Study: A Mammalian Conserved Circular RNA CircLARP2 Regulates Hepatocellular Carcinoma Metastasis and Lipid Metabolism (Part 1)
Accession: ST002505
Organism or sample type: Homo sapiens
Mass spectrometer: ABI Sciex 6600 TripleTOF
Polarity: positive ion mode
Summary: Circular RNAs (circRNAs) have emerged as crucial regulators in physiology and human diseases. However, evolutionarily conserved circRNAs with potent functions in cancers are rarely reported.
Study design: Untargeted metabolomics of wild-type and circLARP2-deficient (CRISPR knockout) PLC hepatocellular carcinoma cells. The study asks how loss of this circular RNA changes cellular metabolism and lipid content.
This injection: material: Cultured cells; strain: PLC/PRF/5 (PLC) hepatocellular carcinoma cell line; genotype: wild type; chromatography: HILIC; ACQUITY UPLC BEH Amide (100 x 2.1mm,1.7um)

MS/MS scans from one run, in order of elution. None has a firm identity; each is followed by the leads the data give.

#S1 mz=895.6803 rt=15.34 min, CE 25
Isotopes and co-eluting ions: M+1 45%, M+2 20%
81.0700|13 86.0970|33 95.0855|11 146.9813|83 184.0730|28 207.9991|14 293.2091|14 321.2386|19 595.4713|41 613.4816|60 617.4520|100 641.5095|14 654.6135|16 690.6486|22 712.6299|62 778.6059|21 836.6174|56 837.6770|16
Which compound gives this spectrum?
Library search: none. No confident formula. Fragments with one fitting formula: 95.0855 C7H11+, 86.0970 C5H12N+, 81.0700 C6H9+.

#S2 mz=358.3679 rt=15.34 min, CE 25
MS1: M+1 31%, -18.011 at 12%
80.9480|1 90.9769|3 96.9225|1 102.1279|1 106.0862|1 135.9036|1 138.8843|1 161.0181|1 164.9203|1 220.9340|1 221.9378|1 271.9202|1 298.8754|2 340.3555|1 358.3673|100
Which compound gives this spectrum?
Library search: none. No confident formula. Fragments with one fitting formula: 106.0862 C4H12NO2+, 102.1279 C6H16N+.

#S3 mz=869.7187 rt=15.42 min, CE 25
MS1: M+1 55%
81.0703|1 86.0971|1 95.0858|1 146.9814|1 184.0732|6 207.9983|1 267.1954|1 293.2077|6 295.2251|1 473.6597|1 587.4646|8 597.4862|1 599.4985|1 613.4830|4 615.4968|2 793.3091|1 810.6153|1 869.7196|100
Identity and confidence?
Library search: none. No confident formula. Fragments with one fitting formula: 95.0858 C7H11+, 81.0703 C6H9+.

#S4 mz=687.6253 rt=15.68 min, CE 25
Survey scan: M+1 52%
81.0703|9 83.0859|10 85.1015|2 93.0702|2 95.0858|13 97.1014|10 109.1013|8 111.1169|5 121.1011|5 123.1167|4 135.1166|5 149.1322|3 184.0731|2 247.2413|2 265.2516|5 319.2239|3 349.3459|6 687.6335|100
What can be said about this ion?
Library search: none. Formula candidates: C45H83O4+, score 0.31. Fragments with one fitting formula: 149.1322 C11H17+, 135.1166 C10H15+, 123.1167 C9H15+, 121.1011 C9H13+, 111.1169 C8H15+, 109.1013 C8H13+, 97.1014 C7H13+, 95.0858 C7H11+, 93.0702 C7H9+, 85.1015 C6H13+, 83.0859 C6H11+, 81.0703 C6H9+.

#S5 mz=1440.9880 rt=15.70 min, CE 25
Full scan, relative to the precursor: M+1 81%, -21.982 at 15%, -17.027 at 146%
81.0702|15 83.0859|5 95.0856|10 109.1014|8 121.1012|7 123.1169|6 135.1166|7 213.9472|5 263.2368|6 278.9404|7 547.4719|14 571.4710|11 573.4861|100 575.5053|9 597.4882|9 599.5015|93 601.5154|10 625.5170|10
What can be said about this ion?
Tentative composition C79H144NO17P2+. Much of the strong signal is not assigned to this ion.

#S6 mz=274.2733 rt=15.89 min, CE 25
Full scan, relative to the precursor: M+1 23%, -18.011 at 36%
90.9770|1 106.0860|1[C4H12NO2+ (loss of C12H24)] 256.2628|1[C16H34NO+ (loss of H2O)] 274.2734|100[precursor]
What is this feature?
Ion formula C16H36NO2+; adduct and structure open. (p = 1.00).
Structure candidates, most likely first: Palmitic acid, CCCCCCCCCCCCCCCC(=O)O as [M+NH4]+, p=0.30 | Lauryldiethanolamine, CCCCCCCCCCCCN(CCO)CCO as [M+H]+, p=0.05 | something else, p=0.65

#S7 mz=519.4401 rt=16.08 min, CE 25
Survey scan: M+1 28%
81.0703|22[C6H9+] 83.0859|13[C6H11+] 85.1016|6[C6H13+] 93.0704|5[C7H9+] 95.0858|27[C7H11+] 97.1014|10[C7H13+] 107.0856|7[C8H11+] 109.1014|19[C8H13+] 121.1011|14[C9H13+] 123.1167|10[C9H15+] 135.1167|11[C10H15+] 137.1319|4[C10H17+] 149.1320|5[C11H17+] 163.1475|7[C12H19+] 183.1741|10[C12H23O+] 262.2537|5 339.2893|7[C21H39O3+ (loss of C12H20O)] 519.4381|100[precursor]
Best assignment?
Likely formula C33H60O5 ([M+H-H2O]+, ion C33H59O4+). Likely class: Glycerolipids. (p = 0.81)

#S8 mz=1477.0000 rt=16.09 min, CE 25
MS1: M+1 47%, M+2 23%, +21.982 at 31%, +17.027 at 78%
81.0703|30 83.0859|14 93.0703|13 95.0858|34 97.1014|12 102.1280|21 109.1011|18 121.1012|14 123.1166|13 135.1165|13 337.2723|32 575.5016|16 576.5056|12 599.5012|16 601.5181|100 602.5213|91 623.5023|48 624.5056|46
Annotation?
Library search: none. No confident formula. Fragments with one fitting formula: 135.1165 C10H15+, 123.1166 C9H15+, 121.1012 C9H13+, 109.1011 C8H13+, 102.1280 C6H16N+, 97.1014 C7H13+, 95.0858 C7H11+, 93.0703 C7H9+, 83.0859 C6H11+, 81.0703 C6H9+.

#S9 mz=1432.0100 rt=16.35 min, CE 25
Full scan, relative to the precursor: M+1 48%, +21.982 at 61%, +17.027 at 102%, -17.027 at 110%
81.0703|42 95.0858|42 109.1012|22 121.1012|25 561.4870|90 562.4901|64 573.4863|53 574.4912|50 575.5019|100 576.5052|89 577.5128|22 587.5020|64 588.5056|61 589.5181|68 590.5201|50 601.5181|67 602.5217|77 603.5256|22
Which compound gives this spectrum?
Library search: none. No confident formula. Fragments with one fitting formula: 121.1012 C9H13+, 109.1012 C8H13+, 95.0858 C7H11+, 81.0703 C6H9+.

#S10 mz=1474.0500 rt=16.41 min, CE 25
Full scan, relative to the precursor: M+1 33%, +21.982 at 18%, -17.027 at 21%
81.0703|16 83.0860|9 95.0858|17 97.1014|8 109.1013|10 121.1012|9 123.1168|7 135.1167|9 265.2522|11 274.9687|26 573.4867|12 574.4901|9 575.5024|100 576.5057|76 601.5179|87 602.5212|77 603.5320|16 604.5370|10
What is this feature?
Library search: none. No confident formula. Fragments with one fitting formula: 135.1167 C10H15+, 123.1168 C9H15+, 121.1012 C9H13+, 109.1013 C8H13+, 97.1014 C7H13+, 95.0858 C7H11+, 83.0860 C6H11+, 81.0703 C6H9+.

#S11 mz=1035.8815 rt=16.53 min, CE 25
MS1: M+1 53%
86.0968|4[C5H12N+] 124.9996|2 184.0728|100[C5H15NO4P+]
What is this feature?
Tentative composition C62H120N2O7P+. (p = 0.79)

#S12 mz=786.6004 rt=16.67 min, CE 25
86.0967|3 147.1166|2 161.1319|2 184.0729|100[C5H15NO4P+] 369.3508|21[C27H45+]
Best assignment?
Ion formula C44H85NO8P+; adduct and structure open. Likely class: Glycerophospholipids. This scan alone may not settle the call. (p = 0.95) The spectrum may be mixed.

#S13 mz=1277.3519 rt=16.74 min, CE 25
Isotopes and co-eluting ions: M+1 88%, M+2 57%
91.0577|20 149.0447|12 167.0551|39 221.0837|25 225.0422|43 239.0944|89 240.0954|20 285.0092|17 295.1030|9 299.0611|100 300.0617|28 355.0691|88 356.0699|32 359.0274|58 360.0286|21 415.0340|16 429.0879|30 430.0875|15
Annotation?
Reads as siloxane background ion. (p = 0.95)

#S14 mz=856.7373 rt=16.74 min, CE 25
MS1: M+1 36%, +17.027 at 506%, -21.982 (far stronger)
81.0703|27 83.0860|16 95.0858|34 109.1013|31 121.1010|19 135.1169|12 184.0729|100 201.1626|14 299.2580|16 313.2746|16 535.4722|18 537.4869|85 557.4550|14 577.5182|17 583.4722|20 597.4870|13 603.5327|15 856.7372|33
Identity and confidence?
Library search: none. No confident formula. Fragments with one fitting formula: 135.1169 C10H15+, 121.1010 C9H13+, 109.1013 C8H13+, 95.0858 C7H11+, 83.0860 C6H11+, 81.0703 C6H9+.

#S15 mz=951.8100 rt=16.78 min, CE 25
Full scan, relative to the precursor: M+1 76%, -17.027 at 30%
81.0703|86[C6H9+] 83.0860|46[C6H11+] 95.0859|76[C7H11+] 97.1014|41[C7H13+] 109.1014|84[C8H13+] 121.1013|32[C9H13+] 123.1168|26[C9H15+] 135.1167|26[C10H15+] 197.0805|48[C10H13O4+] 265.2513|43 493.3861|59 494.3873|52[C32H50N2O2+•] 522.4214|35 603.5335|44[C39H71O4+] 604.5369|100 623.5019|46[C41H67O4+] 669.4803|40 671.4980|32[C40H67N2O6+]
Identity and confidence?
Tentative composition C60H107N2O6+. Another ion of the same compound would help confirm this. (p = 0.83)
